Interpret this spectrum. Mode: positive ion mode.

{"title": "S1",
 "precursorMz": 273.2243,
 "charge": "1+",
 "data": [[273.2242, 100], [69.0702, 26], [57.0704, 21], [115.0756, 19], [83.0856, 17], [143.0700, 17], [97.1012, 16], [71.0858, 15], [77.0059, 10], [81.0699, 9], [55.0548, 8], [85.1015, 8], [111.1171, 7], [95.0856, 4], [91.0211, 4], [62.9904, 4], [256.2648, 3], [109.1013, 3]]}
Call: Low-mass fragments fit 111.1171 C8H15+, 97.1012 C7H13+, 85.1015 C6H13+, 83.0856 C6H11+, 71.0858 C5H11+, 69.0702 C5H9+, 57.0704 C4H9+, 55.0548 C4H7+. No formula scored well. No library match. It comes off at 293 s.

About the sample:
Source given for the study: environmental samples
Acquired on: Q Exactive
Preparation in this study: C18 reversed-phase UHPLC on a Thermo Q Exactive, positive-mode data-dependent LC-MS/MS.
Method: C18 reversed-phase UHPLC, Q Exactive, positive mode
Title: EMP 500 Metabolomics
MassIVE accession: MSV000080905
